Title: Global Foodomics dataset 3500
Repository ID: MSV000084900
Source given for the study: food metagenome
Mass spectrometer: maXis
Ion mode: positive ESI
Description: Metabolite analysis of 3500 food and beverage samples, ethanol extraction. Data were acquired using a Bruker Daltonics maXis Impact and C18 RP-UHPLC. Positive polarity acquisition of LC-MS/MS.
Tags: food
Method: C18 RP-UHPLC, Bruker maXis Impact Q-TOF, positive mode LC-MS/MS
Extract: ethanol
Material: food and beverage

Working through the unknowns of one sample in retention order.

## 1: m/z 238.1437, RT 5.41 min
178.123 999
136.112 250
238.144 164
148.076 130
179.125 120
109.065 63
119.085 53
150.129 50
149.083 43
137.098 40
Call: Ion C13H20NO3+, likely [M+H]+ of C13H19NO3; structure open.
Peak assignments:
109.065 = C7H9O+ (C6H11NO2 lost)
119.085 = C9H11+ (C4H9NO3 lost)
136.112 = C9H14N+ (C4H6O3 lost)
148.076 = C9H10NO+ (C4H10O2 lost)
150.129 = C10H16N+ (C3H4O3 lost)
178.123 = C11H16NO+ (C2H4O2 lost)
238.144 = C13H20NO3+ (precursor)

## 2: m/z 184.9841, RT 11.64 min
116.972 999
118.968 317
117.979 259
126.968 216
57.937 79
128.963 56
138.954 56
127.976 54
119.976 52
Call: Likely inorganic or metal-containing ion.

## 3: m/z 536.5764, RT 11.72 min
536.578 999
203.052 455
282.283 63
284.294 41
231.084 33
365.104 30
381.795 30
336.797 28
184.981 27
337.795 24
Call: Tentative composition C36H74NO+. A better scan would help confirm this.

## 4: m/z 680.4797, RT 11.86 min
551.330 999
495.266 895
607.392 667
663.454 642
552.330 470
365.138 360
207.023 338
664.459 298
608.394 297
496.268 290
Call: Likely Tris(2,4-di-tert-butylphenyl)phosphate, CC(C)(C)c1ccc(OP(=O)(Oc2ccc(C(C)(C)C)cc2C(C)(C)C)Oc2ccc(C(C)(C)C)cc2C(C)(C)C)c(C(C)(C)C)c1 (C42H63O4P, [M+NH4]+). Class: Organic phosphoric acids and derivatives.
Peak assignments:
495.266 = C30H40O4P+ (C12H27N lost)
551.330 = C34H48O4P+ (C8H19N lost)
607.392 = C38H56O4P+ (C4H11N lost)
663.454 = C42H64O4P+ (NH3 lost)
Structure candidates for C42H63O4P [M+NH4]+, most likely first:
Tris(2,4-di-tert-butylphenyl)phosphate, CC(C)(C)c1ccc(OP(=O)(Oc2ccc(C(C)(C)C)cc2C(C)(C)C)Oc2ccc(C(C)(C)C)cc2C(C)(C)C)c(C(C)(C)C)c1: 0.77
not listed: 0.23

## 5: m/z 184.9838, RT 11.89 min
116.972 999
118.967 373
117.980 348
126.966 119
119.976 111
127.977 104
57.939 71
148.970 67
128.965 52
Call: Likely inorganic or metal-containing ion.

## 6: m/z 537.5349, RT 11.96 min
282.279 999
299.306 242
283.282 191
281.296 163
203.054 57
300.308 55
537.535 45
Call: [M+H]+ of C34H68N2O2; a weak lead is N-[2-(hexadecanoylamino)ethyl]hexadecanamide, CCCCCCCCCCCCCCCC(=O)NCCNC(=O)CCCCCCCCCCCCCCC or something close to it. Class: Fatty Acyls.
Peak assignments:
281.296 = C18H37N2+
282.279 = C18H36NO+
299.306 = C18H39N2O+
537.535 = C34H69N2O2+ (precursor)
Structure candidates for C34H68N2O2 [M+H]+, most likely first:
N-[2-(hexadecanoylamino)ethyl]hexadecanamide, CCCCCCCCCCCCCCCC(=O)NCCNC(=O)CCCCCCCCCCCCCCC: 0.68
not listed: 0.32

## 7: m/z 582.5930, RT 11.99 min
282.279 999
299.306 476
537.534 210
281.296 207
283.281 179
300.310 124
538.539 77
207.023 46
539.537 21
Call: Likely N-[2-(hexadecanoylamino)ethyl]octadecanamide, CCCCCCCCCCCCCCCCCC(=O)NCCNC(=O)CCCCCCCCCCCCCCC or a close isomer (C36H72N2O2, [M+NH4]+).
Peak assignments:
281.296 = C18H37N2+
282.279 = C18H36NO+
299.306 = C18H39N2O+
Structure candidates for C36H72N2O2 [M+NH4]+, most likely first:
N-[2-(hexadecanoylamino)ethyl]octadecanamide, CCCCCCCCCCCCCCCCCC(=O)NCCNC(=O)CCCCCCCCCCCCCCC: 0.71
not listed: 0.29

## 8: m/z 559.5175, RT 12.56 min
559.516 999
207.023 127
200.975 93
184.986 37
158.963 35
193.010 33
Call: Likely inorganic or metal-containing ion. A better scan would help confirm this.

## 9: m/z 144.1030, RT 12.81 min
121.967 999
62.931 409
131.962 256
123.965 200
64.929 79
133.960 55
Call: Likely inorganic or metal-containing ion.

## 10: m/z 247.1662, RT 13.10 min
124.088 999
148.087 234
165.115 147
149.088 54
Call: Tentative composition C12H19N6+.
Peak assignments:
124.088 = C6H10N3+ (C6H9N3 lost)
148.087 = C8H10N3+ (C4H9N3 lost)

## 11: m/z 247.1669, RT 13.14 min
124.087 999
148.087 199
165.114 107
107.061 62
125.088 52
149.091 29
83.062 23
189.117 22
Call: Tentative composition C12H19N6+.
Peak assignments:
107.061 = C6H7N2+ (C6H12N4 lost)
124.087 = C6H10N3+ (C6H9N3 lost)
148.087 = C8H10N3+ (C4H9N3 lost)
165.114 = C8H13N4+ (C4H6N2 lost)

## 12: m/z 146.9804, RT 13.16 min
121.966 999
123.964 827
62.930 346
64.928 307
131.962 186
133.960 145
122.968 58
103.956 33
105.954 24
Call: Likely inorganic or metal-containing ion.

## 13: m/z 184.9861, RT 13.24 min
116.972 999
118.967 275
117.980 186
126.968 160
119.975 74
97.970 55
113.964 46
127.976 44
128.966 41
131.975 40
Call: Likely inorganic or metal-containing ion.

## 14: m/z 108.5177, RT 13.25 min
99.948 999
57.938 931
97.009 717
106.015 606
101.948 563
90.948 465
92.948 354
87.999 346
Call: Likely inorganic or metal-containing ion. A better scan would help confirm this.

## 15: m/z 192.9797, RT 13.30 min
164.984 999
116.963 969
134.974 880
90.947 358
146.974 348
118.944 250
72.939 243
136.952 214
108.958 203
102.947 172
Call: Likely inorganic or metal-containing ion.

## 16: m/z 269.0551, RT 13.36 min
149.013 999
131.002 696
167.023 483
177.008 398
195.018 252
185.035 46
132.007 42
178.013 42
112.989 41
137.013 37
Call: Likely metal adduct ion.

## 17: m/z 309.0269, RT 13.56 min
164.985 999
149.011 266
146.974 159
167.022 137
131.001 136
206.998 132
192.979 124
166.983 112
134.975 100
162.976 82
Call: Likely metal adduct ion.

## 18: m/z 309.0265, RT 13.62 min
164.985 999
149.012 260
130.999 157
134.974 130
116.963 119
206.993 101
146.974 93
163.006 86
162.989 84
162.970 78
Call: Likely metal adduct ion.
